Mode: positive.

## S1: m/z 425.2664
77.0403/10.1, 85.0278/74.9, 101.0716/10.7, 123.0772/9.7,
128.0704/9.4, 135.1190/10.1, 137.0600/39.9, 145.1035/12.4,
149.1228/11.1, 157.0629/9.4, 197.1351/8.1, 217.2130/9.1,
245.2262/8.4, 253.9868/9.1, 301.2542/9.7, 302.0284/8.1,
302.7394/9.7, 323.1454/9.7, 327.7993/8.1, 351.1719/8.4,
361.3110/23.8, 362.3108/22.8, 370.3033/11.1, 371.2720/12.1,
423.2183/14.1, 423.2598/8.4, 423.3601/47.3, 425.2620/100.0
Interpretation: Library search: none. No confident formula. Low-mass fragments fit 137.0600 C8H9O2+, 128.0704 C6H10NO2+, 101.0716 C4H9N2O+, 85.0278 C4H5O2+. Retention time: 8.9 min.

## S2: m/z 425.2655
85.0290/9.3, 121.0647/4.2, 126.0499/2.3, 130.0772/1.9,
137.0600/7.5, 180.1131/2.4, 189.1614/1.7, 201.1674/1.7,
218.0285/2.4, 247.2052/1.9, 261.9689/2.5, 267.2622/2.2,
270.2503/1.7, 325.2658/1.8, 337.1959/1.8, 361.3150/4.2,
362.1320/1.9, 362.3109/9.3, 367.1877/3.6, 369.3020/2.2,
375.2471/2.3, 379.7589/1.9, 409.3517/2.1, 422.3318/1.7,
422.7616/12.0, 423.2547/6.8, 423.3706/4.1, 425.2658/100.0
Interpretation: Best ion formula, uncertain: C25H38NaO4+. This ion alone may not settle the call. Retention time: 8.9 min.

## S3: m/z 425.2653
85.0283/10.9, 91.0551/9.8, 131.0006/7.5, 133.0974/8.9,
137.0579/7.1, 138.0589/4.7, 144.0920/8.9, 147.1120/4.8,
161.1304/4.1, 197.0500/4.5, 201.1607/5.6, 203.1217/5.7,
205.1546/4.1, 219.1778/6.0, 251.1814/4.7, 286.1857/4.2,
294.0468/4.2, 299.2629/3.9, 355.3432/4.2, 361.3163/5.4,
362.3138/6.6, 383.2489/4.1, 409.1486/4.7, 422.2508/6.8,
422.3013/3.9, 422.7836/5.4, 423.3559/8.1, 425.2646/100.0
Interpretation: The ion is C25H38NaO4+. This ion alone may not settle the call. Retention time: 8.9 min.

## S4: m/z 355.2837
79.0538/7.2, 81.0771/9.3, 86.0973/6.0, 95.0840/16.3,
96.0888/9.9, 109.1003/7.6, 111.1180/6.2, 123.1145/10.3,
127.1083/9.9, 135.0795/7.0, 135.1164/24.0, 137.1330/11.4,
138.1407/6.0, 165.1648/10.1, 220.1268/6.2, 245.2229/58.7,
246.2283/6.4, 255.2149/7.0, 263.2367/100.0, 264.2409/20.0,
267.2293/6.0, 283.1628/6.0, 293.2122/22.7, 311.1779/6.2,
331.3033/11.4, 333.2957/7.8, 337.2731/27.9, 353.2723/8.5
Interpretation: Probably MG 18:2, C21H38O4, as [M+H]+. (p = 0.89). Retention time: 9.0 min.

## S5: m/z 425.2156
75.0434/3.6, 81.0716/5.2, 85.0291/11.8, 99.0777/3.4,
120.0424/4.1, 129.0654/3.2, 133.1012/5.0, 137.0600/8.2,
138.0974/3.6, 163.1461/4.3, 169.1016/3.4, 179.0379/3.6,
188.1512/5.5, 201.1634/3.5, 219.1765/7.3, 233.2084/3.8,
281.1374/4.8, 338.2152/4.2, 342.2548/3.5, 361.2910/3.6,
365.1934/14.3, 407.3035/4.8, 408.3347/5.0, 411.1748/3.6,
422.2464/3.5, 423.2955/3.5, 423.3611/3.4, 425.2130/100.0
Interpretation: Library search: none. No confident formula. Mass differences fit C2H4O2 to 365.1934. Low-mass fragments fit 169.1016 C13H13+, 137.0600 C8H9O2+, 133.1012 C10H13+, 85.0291 C4H5O2+, 75.0434 C3H7O2+. Retention time: 9.0 min.

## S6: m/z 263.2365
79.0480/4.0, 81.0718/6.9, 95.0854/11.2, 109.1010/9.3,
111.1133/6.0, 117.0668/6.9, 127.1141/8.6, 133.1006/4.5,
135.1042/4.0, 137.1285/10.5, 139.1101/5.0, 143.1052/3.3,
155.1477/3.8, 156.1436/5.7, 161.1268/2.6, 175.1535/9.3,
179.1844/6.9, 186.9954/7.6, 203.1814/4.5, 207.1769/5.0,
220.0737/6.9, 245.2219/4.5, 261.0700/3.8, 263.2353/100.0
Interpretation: The ion is C18H31O+. Possibly formed in the source. Retention time: 9.0 min.

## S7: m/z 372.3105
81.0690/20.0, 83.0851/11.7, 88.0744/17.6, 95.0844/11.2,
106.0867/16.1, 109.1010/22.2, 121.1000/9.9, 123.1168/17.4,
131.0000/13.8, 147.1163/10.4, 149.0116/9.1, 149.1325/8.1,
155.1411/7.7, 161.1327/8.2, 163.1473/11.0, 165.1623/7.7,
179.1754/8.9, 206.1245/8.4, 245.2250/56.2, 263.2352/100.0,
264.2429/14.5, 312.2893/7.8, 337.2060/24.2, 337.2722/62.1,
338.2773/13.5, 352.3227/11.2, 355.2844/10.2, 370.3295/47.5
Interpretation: Ion C21H42NO4+, likely [M+NH4]+ of C21H38O4; structure open. (p = 0.95). Retention time: 9.0 min.

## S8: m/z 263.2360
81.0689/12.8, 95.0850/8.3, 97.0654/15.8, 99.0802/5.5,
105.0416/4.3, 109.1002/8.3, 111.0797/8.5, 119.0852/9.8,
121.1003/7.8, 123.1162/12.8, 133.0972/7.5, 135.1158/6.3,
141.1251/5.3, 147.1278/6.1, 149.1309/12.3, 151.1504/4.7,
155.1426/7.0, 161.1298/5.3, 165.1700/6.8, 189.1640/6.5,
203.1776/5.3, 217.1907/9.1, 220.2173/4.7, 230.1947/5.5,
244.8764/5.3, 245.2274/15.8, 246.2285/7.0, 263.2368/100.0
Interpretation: The ion is C18H31O+. Possibly formed in the source. Retention time: 9.0 min.

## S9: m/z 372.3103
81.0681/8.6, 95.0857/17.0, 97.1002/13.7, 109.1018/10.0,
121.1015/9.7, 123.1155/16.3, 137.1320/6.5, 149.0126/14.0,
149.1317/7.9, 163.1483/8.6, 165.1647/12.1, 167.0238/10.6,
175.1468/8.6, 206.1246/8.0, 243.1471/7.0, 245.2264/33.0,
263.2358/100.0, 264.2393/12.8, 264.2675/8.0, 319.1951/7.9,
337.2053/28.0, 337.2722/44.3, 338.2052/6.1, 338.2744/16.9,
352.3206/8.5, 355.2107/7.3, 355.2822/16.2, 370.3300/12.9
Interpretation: Ion C21H42NO4+, likely [M+NH4]+ of C21H38O4; structure open. (p = 0.95). Retention time: 9.0 min.

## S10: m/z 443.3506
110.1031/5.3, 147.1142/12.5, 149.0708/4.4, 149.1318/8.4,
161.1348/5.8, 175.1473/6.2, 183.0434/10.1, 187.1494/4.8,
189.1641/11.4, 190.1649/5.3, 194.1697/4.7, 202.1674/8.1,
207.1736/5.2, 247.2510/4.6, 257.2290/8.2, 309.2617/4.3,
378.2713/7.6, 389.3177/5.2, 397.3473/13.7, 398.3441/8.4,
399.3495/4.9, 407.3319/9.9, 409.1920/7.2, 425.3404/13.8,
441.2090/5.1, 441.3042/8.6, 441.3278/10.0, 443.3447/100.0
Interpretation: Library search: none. No confident formula. Mass differences fit H2O to 425.3404, 3 H2O to 389.3177. Low-mass fragments fit 149.1318 C11H17+. Retention time: 9.1 min.

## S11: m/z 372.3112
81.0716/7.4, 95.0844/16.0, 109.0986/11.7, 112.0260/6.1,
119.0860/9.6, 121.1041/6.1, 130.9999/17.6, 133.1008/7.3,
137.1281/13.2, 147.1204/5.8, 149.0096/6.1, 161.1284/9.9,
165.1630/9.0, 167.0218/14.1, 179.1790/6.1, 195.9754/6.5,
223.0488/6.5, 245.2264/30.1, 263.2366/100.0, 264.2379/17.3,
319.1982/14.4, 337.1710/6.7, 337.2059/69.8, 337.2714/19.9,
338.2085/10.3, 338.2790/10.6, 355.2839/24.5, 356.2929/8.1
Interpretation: Ion C21H42NO4+, likely [M+NH4]+ of C21H38O4; structure open. (p = 0.94). Retention time: 9.1 min.

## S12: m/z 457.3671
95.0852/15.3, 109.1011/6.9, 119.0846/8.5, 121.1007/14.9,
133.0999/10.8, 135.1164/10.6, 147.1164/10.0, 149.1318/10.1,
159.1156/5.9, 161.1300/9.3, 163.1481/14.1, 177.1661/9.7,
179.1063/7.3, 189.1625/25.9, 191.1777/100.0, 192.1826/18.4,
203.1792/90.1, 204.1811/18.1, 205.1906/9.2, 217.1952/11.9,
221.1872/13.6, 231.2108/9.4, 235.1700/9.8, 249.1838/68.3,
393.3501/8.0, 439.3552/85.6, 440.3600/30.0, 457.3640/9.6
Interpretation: The ion is C30H49O3+. Class: Prenol lipids. (p = 1.00). Retention time: 9.2 min.

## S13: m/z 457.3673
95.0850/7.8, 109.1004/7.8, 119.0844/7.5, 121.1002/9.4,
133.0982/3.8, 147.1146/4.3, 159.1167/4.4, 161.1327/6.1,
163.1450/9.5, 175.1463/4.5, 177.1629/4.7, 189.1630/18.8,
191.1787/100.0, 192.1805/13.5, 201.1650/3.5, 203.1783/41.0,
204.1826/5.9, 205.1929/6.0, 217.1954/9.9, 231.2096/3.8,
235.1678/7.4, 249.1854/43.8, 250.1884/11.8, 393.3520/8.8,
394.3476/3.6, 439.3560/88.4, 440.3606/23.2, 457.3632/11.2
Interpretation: [M+H]+ of C30H48O3; a weak lead is Oleanolic acid, CC1(C)CCC2(C(=O)O)CCC3(C)C(=CCC4C5(C)CCC(O)C(C)(C)C5CCC43C)C2C1 or something close to it. Class: Prenol lipids. (p = 0.66). Retention time: 9.2 min.
Chance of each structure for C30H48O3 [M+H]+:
  Oleanolic acid, CC1(C)CCC2(C(=O)O)CCC3(C)C(=CCC4C5(C)CCC(O)C(C)(C)C5CCC43C)C2C1 (20%)
  Ursolic acid, CC1CCC2(C(=O)O)CCC3(C)C(=CCC4C5(C)CCC(O)C(C)(C)C5CCC43C)C2C1C (12%)
  Katonic acid, CC1(C(=O)O)CCC2(C)CCC3(C)C(=CCC4C5(C)CCC(O)C(C)(C)C5CCC43C)C2C1 (7%)
  Ursolic acid (Malol), CC1CC(C(=O)O)C2CCC3(C)C(=CCC4C5(C)CCC(O)C(C)(C)C5CCC43C)C2C1C (5%)
  Oleanolic Acid (Caryophyllin), CC1(C)CC(C(=O)O)C2CCC3(C)C(=CCC4C5(C)CCC(O)C(C)(C)C5CCC43C)C2C1 (5%)
  not listed (51%)

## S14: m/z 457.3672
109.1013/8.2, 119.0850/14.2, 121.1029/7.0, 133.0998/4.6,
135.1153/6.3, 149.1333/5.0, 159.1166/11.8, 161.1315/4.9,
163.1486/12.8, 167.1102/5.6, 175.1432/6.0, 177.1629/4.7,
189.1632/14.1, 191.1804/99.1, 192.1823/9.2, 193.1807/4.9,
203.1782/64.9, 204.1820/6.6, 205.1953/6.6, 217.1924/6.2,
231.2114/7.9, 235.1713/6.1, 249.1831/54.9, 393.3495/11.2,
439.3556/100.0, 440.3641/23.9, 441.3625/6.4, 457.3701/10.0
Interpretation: [M+H]+ of C30H48O3; a weak lead is Oleanolic acid, CC1(C)CCC2(C(=O)O)CCC3(C)C(=CCC4C5(C)CCC(O)C(C)(C)C5CCC43C)C2C1 or something close to it. Class: Prenol lipids. (p = 0.66). Retention time: 9.2 min.
Chance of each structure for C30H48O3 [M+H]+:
  Oleanolic acid, CC1(C)CCC2(C(=O)O)CCC3(C)C(=CCC4C5(C)CCC(O)C(C)(C)C5CCC43C)C2C1 (20%)
  Ursolic acid, CC1CCC2(C(=O)O)CCC3(C)C(=CCC4C5(C)CCC(O)C(C)(C)C5CCC43C)C2C1C (12%)
  Katonic acid, CC1(C(=O)O)CCC2(C)CCC3(C)C(=CCC4C5(C)CCC(O)C(C)(C)C5CCC43C)C2C1 (7%)
  Ursolic acid (Malol), CC1CC(C(=O)O)C2CCC3(C)C(=CCC4C5(C)CCC(O)C(C)(C)C5CCC43C)C2C1C (5%)
  Oleanolic Acid (Caryophyllin), CC1(C)CC(C(=O)O)C2CCC3(C)C(=CCC4C5(C)CCC(O)C(C)(C)C5CCC43C)C2C1 (5%)
  not listed (51%)

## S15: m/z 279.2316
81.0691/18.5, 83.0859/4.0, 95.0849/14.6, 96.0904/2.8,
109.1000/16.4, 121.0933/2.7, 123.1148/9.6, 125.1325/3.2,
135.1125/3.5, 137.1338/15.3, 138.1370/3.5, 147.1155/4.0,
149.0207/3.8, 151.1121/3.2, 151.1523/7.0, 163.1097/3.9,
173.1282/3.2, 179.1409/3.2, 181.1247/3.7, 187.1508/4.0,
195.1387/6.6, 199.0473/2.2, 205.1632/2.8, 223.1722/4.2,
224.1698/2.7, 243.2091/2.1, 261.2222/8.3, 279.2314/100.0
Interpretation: The ion is C18H31O2+. A better scan would help confirm this. Retention time: 9.2 min.

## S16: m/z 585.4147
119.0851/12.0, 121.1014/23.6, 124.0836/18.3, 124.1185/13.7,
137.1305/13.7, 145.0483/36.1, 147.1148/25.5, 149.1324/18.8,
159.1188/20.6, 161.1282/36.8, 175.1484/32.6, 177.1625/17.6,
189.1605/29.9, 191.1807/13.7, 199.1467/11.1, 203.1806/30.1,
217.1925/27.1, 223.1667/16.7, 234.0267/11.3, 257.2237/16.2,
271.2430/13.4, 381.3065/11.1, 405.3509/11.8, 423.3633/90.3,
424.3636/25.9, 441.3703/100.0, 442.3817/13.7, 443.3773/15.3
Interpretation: Best ion formula, uncertain: C36H57O6+. A better scan would help confirm this. (p = 0.86). Retention time: 9.2 min.
Chance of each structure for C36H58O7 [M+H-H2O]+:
  CC(C)=CCCC(C)(OC1OC(CO)C(O)C(O)C1O)C1CCC2(C)C1C(=O)CC1C3(C)CC=CC(C)(C)C3CCC12C (11%)
  not listed (89%)

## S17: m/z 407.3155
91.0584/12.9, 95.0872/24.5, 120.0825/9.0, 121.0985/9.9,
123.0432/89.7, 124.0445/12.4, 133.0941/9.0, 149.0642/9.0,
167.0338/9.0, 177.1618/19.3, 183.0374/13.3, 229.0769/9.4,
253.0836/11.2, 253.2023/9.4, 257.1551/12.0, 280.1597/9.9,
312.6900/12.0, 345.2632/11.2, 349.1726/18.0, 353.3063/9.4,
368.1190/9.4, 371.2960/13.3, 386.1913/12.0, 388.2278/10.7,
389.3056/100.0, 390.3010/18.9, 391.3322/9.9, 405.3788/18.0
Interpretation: The ion is C25H43O4+. Retention time: 9.3 min.

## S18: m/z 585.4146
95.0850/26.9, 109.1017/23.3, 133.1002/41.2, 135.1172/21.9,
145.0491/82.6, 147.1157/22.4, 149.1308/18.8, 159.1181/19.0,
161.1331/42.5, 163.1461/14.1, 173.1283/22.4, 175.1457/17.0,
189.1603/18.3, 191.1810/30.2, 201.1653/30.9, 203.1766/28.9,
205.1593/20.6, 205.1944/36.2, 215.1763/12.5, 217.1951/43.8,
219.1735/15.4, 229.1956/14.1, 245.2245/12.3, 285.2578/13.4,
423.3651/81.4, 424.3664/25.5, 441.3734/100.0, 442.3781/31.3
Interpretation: Best ion formula, uncertain: C36H57O6+. (p = 0.86). Retention time: 9.3 min.

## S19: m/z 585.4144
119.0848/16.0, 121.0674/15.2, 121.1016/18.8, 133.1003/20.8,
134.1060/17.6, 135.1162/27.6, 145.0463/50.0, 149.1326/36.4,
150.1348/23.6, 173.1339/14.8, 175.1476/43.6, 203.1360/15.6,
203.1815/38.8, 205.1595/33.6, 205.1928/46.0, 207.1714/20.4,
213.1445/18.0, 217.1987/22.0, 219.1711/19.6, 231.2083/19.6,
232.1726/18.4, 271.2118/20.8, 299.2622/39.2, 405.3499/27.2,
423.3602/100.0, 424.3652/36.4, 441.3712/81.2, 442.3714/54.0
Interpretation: Best ion formula, uncertain: C36H57O6+. Much of the strong signal is not assigned to this ion. Retention time: 9.3 min.

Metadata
Species: Mus musculus
Acquired on: maXis
Health: autism spectrum disorder model
Title: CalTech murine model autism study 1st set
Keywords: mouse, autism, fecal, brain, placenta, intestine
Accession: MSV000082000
